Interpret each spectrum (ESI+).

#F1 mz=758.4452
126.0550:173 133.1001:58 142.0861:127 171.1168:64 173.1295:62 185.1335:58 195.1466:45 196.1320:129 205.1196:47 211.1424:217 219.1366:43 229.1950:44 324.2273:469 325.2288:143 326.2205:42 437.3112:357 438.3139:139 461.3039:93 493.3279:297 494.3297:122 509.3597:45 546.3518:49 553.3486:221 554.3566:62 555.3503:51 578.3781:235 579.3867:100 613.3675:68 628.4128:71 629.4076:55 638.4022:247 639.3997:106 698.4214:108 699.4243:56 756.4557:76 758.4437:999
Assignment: Precursor loses C2H4O2 to 698.4214. By mass alone: 171.1168 C13H15+, 142.0861 C7H12NO2+, 133.1001 C10H13+, 126.0550 C6H8NO2+. It comes off at 6.1 min.

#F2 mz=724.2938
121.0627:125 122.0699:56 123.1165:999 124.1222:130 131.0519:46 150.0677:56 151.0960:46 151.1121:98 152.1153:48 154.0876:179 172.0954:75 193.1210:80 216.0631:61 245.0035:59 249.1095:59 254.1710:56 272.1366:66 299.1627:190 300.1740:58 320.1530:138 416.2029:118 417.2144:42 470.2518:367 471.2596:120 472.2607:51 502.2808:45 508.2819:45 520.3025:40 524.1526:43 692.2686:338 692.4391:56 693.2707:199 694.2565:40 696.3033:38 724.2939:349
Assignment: Precursor loses CH4O to 692.2686. By mass alone: 151.1121 C10H15O+, 123.1165 C9H15+. It comes off at 6.2 min.

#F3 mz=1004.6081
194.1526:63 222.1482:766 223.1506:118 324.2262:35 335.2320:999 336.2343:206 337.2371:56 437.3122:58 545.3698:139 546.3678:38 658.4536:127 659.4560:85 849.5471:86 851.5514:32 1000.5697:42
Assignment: C54H83N8O8S+; most likely C54H82N8O8S as [M+H]+. No structure assigned. The selected precursor is its M+1 isotope peak. It comes off at 6.2 min.

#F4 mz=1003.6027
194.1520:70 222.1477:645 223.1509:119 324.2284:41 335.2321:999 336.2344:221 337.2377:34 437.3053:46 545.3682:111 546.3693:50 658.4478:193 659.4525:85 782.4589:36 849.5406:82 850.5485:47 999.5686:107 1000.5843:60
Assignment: C54H83N8O8S+; most likely C54H82N8O8S as [M+H]+. No structure assigned. Likely class: Peptidomimetics. It comes off at 6.3 min.
Candidates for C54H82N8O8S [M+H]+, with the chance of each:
  Apramide D, C#CCCCCC(C)C(=O)N(C)C(C)C(=O)N(C)C(C(=O)N1CCCC1C(=O)N(C)C(C(=O)N(C)C(C(=O)N(C)C(Cc1ccc(OC)cc1)C(=O)N1CCCC1c1nccs1)C(C)C)C(C)C)C(C)C (44%)
  something else (56%)

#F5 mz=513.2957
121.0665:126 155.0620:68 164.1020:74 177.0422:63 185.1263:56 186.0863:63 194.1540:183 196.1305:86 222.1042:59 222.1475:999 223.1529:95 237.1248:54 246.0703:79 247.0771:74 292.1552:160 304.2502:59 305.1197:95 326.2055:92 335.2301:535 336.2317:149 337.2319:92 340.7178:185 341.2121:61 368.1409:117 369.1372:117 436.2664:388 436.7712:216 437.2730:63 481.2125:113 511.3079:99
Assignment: Tentative composition C29H41N2O6+. It comes off at 6.3 min.
Peak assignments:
  194.1540: C12H20NO+
  222.1475: C13H20NO2+
  292.1552: C19H20N2O+•
  335.2301: C19H31N2O3+
  436.2664: C24H38NO6+ loss of C5H3N

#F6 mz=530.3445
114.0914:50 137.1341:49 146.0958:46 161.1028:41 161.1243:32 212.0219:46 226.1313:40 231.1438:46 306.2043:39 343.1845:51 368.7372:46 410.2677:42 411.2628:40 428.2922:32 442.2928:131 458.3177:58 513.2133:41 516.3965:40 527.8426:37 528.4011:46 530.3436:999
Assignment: By mass alone: 146.0958 C10H12N+, 114.0914 C6H12NO+. It comes off at 6.5 min.

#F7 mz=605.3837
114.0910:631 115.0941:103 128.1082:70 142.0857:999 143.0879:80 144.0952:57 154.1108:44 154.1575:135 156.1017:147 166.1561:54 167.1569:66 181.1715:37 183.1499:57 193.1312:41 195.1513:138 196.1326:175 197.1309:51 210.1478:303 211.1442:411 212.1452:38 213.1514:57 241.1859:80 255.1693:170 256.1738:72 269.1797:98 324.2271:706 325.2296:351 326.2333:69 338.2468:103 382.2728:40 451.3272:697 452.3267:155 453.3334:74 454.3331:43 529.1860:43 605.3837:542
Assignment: By mass alone: 156.1017 C8H14NO2+, 114.0910 C6H12NO+. It comes off at 6.5 min.

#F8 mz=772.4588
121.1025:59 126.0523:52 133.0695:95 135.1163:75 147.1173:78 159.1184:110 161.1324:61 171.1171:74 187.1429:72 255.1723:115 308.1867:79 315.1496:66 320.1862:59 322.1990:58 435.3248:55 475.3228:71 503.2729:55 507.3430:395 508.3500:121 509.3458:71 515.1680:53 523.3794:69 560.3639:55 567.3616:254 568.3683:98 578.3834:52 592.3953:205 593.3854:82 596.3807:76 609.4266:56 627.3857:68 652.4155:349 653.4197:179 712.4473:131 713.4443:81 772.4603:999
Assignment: Precursor loses C6H12O6 to 592.3953. By mass alone: 171.1171 C13H15+, 161.1324 C12H17+, 135.1163 C10H15+. It comes off at 6.5 min.

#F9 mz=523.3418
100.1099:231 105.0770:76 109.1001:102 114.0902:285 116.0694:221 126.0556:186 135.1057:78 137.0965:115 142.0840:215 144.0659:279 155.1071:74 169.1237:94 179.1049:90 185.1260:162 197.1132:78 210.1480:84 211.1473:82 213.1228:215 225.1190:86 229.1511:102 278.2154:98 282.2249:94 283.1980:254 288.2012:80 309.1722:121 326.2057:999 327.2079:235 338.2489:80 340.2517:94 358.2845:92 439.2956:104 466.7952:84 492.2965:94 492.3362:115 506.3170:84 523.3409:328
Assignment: By mass alone: 144.0659 C6H10NO3+, 137.0965 C9H13O+, 116.0694 C5H10NO2+, 109.1001 C8H13+. It comes off at 6.7 min.

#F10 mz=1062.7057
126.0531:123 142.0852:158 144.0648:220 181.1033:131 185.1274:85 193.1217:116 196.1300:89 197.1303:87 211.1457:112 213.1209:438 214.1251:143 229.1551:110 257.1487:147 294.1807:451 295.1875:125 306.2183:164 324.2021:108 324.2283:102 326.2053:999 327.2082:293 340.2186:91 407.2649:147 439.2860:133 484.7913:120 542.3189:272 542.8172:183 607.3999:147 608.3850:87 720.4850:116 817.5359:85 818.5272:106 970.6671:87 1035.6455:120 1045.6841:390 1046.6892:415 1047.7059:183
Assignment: C55H96N7O13+; most likely C55H92N6O13 as [M+NH4]+. No structure assigned. Likely class: Peptidomimetics. It comes off at 6.8 min.
Candidates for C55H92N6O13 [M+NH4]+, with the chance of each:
  Norlyngbyastatin 2, CCC1CCCC(O)C(C)C(=O)OC(C)C(C)CC=C(C)C(=O)CC(=O)N(C)C(C(C)CC)C(=O)N(C)C(C(C)C)C(=O)N(C)C(COC)C(=O)N2CCCC2C(=O)N(C)C(C(C)C)C(=O)N2CCCC2C(=O)O1 (44%)
  something else (56%)
Peak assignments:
  126.0531: C4H6N4O+•
  142.0852: C7H12NO2+
  144.0648: C6H10NO3+
  185.1274: C9H17N2O2+
  193.1217: C12H17O2+
  196.1300: C7H14N7+
  213.1209: C8H15N5O2+•
  229.1551: C11H21N2O3+
  294.1807: C15H24N3O3+
  295.1875: C13H23N6O2+
  326.2053: C16H28N3O4+
  340.2186: C12H30N5O6+
  407.2649: C21H35N4O4+
  608.3850: C27H54N5O10+
  817.5359: C42H77N2O13+
  818.5272: C43H72N5O10+
  970.6671: C50H92N5O13+ loss of C5H4N2
  1046.6892: C55H94N6O13+•

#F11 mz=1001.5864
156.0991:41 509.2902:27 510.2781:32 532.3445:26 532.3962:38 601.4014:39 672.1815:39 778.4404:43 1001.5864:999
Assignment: Tentative composition C52H82N8NaO8S+. Another ion of the same compound would help confirm this. It comes off at 6.9 min.

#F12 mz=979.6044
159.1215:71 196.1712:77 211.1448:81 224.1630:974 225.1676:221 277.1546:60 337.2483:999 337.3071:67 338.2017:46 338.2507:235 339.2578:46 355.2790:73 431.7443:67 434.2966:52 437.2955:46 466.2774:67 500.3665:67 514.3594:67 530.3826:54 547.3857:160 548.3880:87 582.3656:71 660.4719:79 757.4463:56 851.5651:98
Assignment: C52H83N8O8S+; most likely C52H82N8O8S as [M+H]+. No structure assigned. Likely class: Peptidomimetics. It comes off at 7.0 min.
Candidates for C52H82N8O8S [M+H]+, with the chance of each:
  Apramide C, C=CCCCCC(C)C(=O)N(C)C(C)C(=O)N(C)C(C(=O)N1CCCC1C(=O)N(C)C(C(=O)N(C)C(C(=O)N(C)C(Cc1ccc(OC)cc1)C(=O)N(C)Cc1nccs1)C(C)C)C(C)C)C(C)C (44%)
  something else (56%)
Peak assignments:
  224.1630: C13H22NO2+
  337.3071: C18H37N6+
  355.2790: C17H35N6O2+
  434.2966: C19H40N5O6+

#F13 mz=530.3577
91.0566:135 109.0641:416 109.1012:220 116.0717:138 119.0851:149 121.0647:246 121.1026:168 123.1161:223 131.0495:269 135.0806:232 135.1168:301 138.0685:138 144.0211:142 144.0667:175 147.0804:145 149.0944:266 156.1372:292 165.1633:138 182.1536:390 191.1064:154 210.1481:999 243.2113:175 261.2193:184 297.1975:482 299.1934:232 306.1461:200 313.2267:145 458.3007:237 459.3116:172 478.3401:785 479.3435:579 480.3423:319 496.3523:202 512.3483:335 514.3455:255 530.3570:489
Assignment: Precursor loses H2O to 512.3483. By mass alone: 165.1633 C12H21+, 135.1168 C10H15+, 135.0806 C9H11O+, 123.1161 C9H15+, 121.0647 C8H9O+, 119.0851 C9H11+, 109.1012 C8H13+. It comes off at 7.0 min.

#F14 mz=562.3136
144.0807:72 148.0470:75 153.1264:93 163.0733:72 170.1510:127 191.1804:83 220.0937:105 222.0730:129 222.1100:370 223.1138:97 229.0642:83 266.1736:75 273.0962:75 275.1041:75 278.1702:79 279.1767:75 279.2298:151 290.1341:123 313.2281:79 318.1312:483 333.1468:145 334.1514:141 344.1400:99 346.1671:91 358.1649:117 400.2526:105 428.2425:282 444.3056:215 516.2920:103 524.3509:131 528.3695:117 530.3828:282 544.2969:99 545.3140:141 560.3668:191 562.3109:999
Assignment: By mass alone: 144.0807 C10H10N+. It comes off at 7.2 min.

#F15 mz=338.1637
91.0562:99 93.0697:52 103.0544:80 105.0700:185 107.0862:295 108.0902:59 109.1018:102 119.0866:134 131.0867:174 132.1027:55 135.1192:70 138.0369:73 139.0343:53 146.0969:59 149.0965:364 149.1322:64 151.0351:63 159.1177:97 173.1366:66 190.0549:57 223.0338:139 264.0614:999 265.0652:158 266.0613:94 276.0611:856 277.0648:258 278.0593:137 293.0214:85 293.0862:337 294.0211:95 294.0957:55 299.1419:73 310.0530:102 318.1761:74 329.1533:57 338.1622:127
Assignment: By mass alone: 149.1322 C11H17+, 105.0700 C8H9+, 103.0544 C8H7+, 93.0697 C7H9+. It comes off at 7.2 min.

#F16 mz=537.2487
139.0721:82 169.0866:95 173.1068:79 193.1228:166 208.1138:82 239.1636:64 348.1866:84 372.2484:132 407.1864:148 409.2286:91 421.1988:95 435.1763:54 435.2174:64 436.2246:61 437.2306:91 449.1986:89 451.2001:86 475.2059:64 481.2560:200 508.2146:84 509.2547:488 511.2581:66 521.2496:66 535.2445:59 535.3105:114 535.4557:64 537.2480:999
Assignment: Precursor loses CO to 509.2547. By mass alone: 173.1068 C11H13N2+. It comes off at 7.3 min.

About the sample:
Sample origin: Alcyonacea (coral)
MS platform: maXis 4G
Preparation in this study: Extracts analysed on a maXis 4G Q-TOF mass spectrometer.
Study design: Extracts of coral samples and some cyanobacterial collections were profiled by LC-MS/MS for a GNPS molecular networking survey.
Run details: method: maXis 4G, LC-MS/MS; material: coral extract
Title: SIO coral
Tags: coral
MassIVE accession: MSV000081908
